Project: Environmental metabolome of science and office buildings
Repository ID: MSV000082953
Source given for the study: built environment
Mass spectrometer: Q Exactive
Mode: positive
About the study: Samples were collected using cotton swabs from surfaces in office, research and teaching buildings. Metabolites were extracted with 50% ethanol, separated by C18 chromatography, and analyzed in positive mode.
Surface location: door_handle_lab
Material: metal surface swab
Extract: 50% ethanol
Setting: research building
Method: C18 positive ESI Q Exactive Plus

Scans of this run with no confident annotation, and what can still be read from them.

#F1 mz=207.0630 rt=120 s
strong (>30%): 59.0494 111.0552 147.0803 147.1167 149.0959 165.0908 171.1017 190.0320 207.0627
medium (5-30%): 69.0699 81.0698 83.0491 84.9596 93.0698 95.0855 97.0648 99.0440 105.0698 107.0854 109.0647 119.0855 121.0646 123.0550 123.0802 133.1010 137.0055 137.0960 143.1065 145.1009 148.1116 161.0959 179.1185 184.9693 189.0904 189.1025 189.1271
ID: Tentative composition C9H12NaO4+. This ion alone may not settle the call.

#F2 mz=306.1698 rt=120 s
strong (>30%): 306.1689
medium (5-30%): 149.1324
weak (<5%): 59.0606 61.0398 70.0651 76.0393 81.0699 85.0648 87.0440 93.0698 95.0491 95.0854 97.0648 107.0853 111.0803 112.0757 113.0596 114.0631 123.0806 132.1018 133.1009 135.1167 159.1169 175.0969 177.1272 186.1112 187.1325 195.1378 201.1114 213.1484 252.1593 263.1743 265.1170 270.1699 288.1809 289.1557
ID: Tentative composition C17H24NO4+.
Peak formulas, by exact mass: 70.0651 = C4H8N+; 76.0393 = C2H6NO2+; 81.0699 = C6H9+; 85.0648 = C5H9O+; 87.0440 = C4H7O2+; 93.0698 = C7H9+; 95.0491 = C6H7O+; 95.0854 = C7H11+; 97.0648 = C6H9O+; 107.0853 = C8H11+; 111.0803 = C7H11O+; 112.0757 = C6H10NO+; 113.0596 = C6H9O2+; 123.0806 = C8H11O+; 132.1018 = C6H14NO2+; 133.1009 = C10H13+; 135.1167 = C10H15+; 149.1324 = C11H17+; 159.1169 = C12H15+; 175.0969 = C8H15O4+; 177.1272 = C12H17O+; 187.1325 = C10H19O3+; 195.1378 = C12H19O2+; 201.1114 = C10H17O4+; 213.1484 = C12H21O3+ loss of C5H3NO; 252.1593 = C14H22NO3+ loss of C3H2O; 306.1689 = C17H24NO4+ (precursor)

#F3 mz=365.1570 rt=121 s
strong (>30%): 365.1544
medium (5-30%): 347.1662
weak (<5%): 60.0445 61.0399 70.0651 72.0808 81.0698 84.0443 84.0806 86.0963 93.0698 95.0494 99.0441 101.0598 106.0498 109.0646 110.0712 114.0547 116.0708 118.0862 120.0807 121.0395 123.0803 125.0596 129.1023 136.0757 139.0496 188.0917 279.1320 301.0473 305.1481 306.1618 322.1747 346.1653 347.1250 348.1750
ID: Tentative composition C15H21N6O5+. This spectrum alone may not be enough to confirm it.

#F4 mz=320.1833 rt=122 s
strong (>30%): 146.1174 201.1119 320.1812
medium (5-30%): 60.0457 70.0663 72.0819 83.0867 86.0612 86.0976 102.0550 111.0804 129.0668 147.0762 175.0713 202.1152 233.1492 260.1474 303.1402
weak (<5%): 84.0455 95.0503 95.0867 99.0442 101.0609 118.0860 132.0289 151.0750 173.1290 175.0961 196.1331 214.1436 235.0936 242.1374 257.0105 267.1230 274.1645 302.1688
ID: Low-mass fragments fit 147.0762 C5H11N2O3+, 146.1174 C7H16NO2+, 111.0804 C7H11O+, 102.0550 C4H8NO2+. No confident formula. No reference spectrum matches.

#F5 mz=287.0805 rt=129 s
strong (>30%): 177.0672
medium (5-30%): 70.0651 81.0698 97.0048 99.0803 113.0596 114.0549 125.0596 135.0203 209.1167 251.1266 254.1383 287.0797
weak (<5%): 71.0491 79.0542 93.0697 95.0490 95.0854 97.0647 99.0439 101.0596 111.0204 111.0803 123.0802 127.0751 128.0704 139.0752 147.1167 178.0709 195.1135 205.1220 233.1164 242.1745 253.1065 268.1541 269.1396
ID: Tentative composition C9H21O6P2+.
Peak formulas, by exact mass: 81.0698 = C6H9+; 97.0048 = CH6O3P+; 99.0803 = C6H11O+; 111.0204 = C2H8O3P+; 113.0596 = C6H9O2+; 125.0596 = C7H9O2+; 135.0203 = C4H8O3P+; 177.0672 = C7H14O3P+; 287.0797 = C9H21O6P2+ (precursor)
Structure candidates for C9H20O6P2 [M+H]+, most likely first: CCC1(COP(C)(=O)OC)COP(C)(=O)OC1: 0.24; COP1(=O)OC(C)(P(=O)(OC)OC)CC1(C)C: 0.03; not listed: 0.73

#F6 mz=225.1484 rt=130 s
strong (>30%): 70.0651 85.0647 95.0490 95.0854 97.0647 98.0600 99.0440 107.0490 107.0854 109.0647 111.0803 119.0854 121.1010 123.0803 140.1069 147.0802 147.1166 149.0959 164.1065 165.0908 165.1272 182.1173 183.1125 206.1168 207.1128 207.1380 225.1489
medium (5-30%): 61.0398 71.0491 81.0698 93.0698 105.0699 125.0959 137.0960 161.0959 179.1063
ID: Losses from the precursor: H2O to 207.1380, C2H6O to 179.1063, C2H4O2 to 165.1272. Low-mass fragments fit 165.1272 C11H17O+, 164.1065 C10H14NO+, 149.0959 C10H13O+, 147.1166 C11H15+, 137.0960 C9H13O+, 125.0959 C8H13O+, 123.0803 C8H11O+, 121.1010 C9H13+, 119.0854 C9H11+, 111.0803 C7H11O+, 109.0647 C7H9O+, 107.0854 C8H11+, 107.0490 C7H7O+, 105.0699 C8H9+, 99.0440 C5H7O2+, 97.0647 C6H9O+, 95.0854 C7H11+, 95.0490 C6H7O+, 93.0698 C7H9+, 85.0647 C5H9O+, 81.0698 C6H9+, 71.0491 C4H7O+. No confident formula. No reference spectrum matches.

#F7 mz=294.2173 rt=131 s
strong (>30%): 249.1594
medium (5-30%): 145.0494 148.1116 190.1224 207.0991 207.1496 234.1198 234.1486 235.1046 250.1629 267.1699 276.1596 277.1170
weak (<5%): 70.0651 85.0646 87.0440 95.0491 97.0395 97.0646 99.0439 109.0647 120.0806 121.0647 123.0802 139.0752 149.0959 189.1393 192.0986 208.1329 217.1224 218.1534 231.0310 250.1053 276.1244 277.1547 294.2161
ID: Likely formula C16H24N2O2 ([M+NH4]+, ion C16H28N3O2+).
Peak formulas, by exact mass: 99.0439 = C5H7O2+; 120.0806 = C8H10N+; 148.1116 = C10H14N+; 149.0959 = C10H13O+; 189.1393 = C12H17N2+; 190.1224 = C12H16NO+; 207.1496 = C12H19N2O+ loss of C4H9NO; 234.1486 = C14H20NO2+ loss of C2H8N2; 249.1594 = C14H21N2O2+ loss of C2H7N; 294.2161 = C16H28N3O2+ (precursor)

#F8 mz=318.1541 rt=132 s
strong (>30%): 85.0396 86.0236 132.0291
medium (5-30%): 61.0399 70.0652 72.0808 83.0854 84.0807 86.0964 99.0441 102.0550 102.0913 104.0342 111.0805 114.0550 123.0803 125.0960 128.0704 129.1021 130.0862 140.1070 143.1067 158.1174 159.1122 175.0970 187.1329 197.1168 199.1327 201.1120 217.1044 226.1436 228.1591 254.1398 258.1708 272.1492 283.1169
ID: Likely formula C14H23NO7 ([M+H]+, ion C14H24NO7+).
Peak formulas, by exact mass: 70.0652 = C4H8N+; 72.0808 = C4H10N+; 83.0854 = C6H11+; 84.0807 = C5H10N+; 86.0236 = C3H4NO2+; 86.0964 = C5H12N+; 99.0441 = C5H7O2+; 102.0550 = C4H8NO2+; 102.0913 = C5H12NO+; 104.0342 = C3H6NO3+; 111.0805 = C7H11O+; 114.0550 = C5H8NO2+; 123.0803 = C8H11O+; 125.0960 = C8H13O+; 128.0704 = C6H10NO2+; 130.0862 = C6H12NO2+; 132.0291 = C4H6NO4+; 140.1070 = C8H14NO+; 143.1067 = C8H15O2+; 158.1174 = C8H16NO2+; 175.0970 = C8H15O4+; 187.1329 = C10H19O3+; 197.1168 = C11H17O3+; 199.1327 = C11H19O3+; 201.1120 = C10H17O4+; 226.1436 = C12H20NO3+ loss of C2H4O4; 228.1591 = C12H22NO3+ loss of C2H2O4; 272.1492 = C13H22NO5+ loss of CH2O2; 283.1169 = C14H19O6+ loss of H2O + NH3

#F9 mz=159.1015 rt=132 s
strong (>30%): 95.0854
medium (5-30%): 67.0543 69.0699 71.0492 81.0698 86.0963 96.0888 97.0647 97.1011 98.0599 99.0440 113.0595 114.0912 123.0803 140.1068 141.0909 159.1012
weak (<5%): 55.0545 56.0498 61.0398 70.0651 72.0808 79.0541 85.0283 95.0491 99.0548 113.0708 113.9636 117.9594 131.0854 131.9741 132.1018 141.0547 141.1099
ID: Losses from the precursor: CH2O2 + H2O to 95.0854. Low-mass fragments fit 141.0909 C8H13O2+, 114.0912 C6H12NO+, 113.0595 C6H9O2+, 99.0440 C5H7O2+, 98.0599 C5H8NO+, 97.1011 C7H13+, 97.0647 C6H9O+, 95.0854 C7H11+, 86.0963 C5H12N+, 81.0698 C6H9+, 71.0492 C4H7O+, 69.0699 C5H9+, 67.0543 C5H7+. Possible markers: 86.0963 (leucine or isoleucine immonium). No confident formula. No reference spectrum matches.

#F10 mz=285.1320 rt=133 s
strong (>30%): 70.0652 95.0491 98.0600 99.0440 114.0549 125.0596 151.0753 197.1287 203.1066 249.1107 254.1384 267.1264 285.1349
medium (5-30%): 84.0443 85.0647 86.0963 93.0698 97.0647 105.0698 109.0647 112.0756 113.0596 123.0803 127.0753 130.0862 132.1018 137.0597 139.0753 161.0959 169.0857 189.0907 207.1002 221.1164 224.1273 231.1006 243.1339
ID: Losses from the precursor: 2 H2O to 249.1107, 3 H2O to 231.1006, CH2O2 + H2O to 221.1164, C6H10O5 to 123.0803. Low-mass fragments fit 137.0597 C8H9O2+, 132.1018 C6H14NO2+, 130.0862 C6H12NO2+, 127.0753 C7H11O2+, 125.0596 C7H9O2+, 123.0803 C8H11O+, 114.0549 C5H8NO2+, 113.0596 C6H9O2+, 112.0756 C6H10NO+, 109.0647 C7H9O+, 105.0698 C8H9+, 99.0440 C5H7O2+, 98.0600 C5H8NO+, 97.0647 C6H9O+, 95.0491 C6H7O+, 93.0698 C7H9+, 86.0963 C5H12N+, 85.0647 C5H9O+, 84.0443 C4H6NO+, 70.0652 C4H8N+. Possible markers: 86.0963 (leucine or isoleucine immonium), 84.0443 (glutamate or glutamine fragment), 70.0652 (proline immonium). No confident formula. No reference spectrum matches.

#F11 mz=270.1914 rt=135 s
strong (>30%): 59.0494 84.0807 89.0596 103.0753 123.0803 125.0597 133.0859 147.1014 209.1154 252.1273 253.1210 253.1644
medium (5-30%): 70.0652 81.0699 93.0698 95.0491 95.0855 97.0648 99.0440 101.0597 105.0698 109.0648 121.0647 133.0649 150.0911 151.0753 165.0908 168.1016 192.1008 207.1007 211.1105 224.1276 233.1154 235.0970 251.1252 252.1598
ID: Tentative composition C11H28NO6+. A better scan would help confirm this.
Peak formulas, by exact mass: 59.0494 = C3H7O+; 81.0699 = C6H9+; 89.0596 = C4H9O2+; 93.0698 = C7H9+; 95.0491 = C6H7O+; 95.0855 = C7H11+; 97.0648 = C6H9O+; 99.0440 = C5H7O2+; 101.0597 = C5H9O2+; 103.0753 = C5H11O2+; 105.0698 = C8H9+; 109.0648 = C7H9O+; 121.0647 = C8H9O+; 123.0803 = C8H11O+; 125.0597 = C7H9O2+; 133.0649 = C9H9O+; 133.0859 = C6H13O3+; 147.1014 = C7H15O3+; 168.1016 = C9H14NO2+; 253.1644 = C11H25O6+ loss of NH3

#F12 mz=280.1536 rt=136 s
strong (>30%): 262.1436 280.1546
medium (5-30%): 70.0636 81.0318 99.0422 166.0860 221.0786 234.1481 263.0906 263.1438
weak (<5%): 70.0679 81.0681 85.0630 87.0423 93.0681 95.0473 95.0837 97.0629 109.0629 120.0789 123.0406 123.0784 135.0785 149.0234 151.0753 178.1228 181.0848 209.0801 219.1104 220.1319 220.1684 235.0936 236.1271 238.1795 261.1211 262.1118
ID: The ion is C15H22NO4+.

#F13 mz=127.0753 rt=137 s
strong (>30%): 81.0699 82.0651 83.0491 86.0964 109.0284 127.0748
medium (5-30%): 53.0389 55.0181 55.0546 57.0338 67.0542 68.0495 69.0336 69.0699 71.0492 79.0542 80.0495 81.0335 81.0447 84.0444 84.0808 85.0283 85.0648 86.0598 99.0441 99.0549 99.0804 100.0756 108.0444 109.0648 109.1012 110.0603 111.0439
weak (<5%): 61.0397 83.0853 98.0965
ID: Losses from the precursor: H2O to 109.0648, C2H2O to 85.0648, C3H6 to 85.0283, CH2O2 to 81.0699. Low-mass fragments fit 111.0439 C6H7O2+, 109.0648 C7H9O+, 99.0804 C6H11O+, 99.0549 C4H7N2O+, 99.0441 C5H7O2+, 86.0598 C4H8NO+, 85.0648 C5H9O+, 85.0283 C4H5O2+, 84.0444 C4H6NO+, 83.0491 C5H7O+, 82.0651 C5H8N+, 81.0699 C6H9+, 81.0447 C4H5N2+, 81.0335 C5H5O+, 80.0495 C5H6N+, 79.0542 C6H7+, 71.0492 C4H7O+, 69.0699 C5H9+, 69.0336 C4H5O+, 68.0495 C4H6N+, 67.0542 C5H7+, 57.0338 C3H5O+, 55.0546 C4H7+, 55.0181 C3H3O+, 53.0389 C4H5+. No confident formula. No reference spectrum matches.

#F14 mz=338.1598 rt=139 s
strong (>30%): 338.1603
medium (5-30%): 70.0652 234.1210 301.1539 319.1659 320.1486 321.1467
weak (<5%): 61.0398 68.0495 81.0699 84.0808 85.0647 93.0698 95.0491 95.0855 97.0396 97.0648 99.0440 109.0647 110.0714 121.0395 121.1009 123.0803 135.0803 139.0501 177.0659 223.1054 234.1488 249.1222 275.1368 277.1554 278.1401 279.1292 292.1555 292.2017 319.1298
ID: Losses from the precursor: H2O to 320.1486, CH2O2 to 292.1555, C8H13NO5 to 135.0803. Low-mass fragments fit 139.0501 C6H7N2O2+, 135.0803 C9H11O+, 123.0803 C8H11O+, 121.1009 C9H13+, 110.0714 C5H8N3+, 109.0647 C7H9O+, 99.0440 C5H7O2+, 97.0648 C6H9O+, 97.0396 C4H5N2O+, 95.0855 C7H11+, 95.0491 C6H7O+, 93.0698 C7H9+, 85.0647 C5H9O+, 84.0808 C5H10N+, 81.0699 C6H9+, 70.0652 C4H8N+, 68.0495 C4H6N+. Possible markers: 84.0808 (lysine or pipecolate immonium), 70.0652 (proline immonium). No confident formula. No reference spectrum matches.

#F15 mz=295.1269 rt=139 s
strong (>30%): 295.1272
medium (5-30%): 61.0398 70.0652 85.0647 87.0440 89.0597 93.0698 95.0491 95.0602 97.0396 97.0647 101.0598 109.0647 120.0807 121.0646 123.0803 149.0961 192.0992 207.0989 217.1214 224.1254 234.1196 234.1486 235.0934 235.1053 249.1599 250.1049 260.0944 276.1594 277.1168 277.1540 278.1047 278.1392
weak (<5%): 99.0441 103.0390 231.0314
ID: Losses from the precursor: H2O to 277.1168, CH3NO to 250.1049, C2H4O2 to 235.1053. Low-mass fragments fit 149.0961 C10H13O+, 123.0803 C8H11O+, 121.0646 C8H9O+, 120.0807 C8H10N+, 109.0647 C7H9O+, 103.0390 C4H7O3+, 101.0598 C5H9O2+, 99.0441 C5H7O2+, 97.0647 C6H9O+, 97.0396 C4H5N2O+, 95.0602 C5H7N2+, 95.0491 C6H7O+, 93.0698 C7H9+, 89.0597 C4H9O2+, 87.0440 C4H7O2+, 85.0647 C5H9O+, 70.0652 C4H8N+. Possible markers: 120.0807 (phenylalanine immonium), 89.0597 (polyethylene glycol unit), 70.0652 (proline immonium). No confident formula. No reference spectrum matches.

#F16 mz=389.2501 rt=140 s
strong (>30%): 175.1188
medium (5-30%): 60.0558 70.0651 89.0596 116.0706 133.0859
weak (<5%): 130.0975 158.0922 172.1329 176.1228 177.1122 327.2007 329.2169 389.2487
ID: Tentative composition C16H33N6O5+.
Peak formulas, by exact mass: 70.0651 = C4H8N+; 89.0596 = C4H9O2+; 116.0706 = C5H10NO2+; 133.0859 = C6H13O3+; 175.1188 = C6H15N4O2+; 389.2487 = C16H33N6O5+ (precursor)
Structure candidates for C16H32N6O5 [M+H]+, most likely first: Ile-Thr-Arg, CCC(C)C(N)C(=O)NC(C(=O)NC(CCCN=C(N)N)C(=O)O)C(C)O: 0.14; leucylthreonylarginine, CC(C)CC(N)C(=O)NC(C(=O)NC(CCCN=C(N)N)C(=O)O)C(C)O: 0.08; threonylisoleucylarginine, CCC(C)C(NC(=O)C(N)C(C)O)C(=O)NC(CCCN=C(N)N)C(=O)O: 0.05; not listed: 0.73
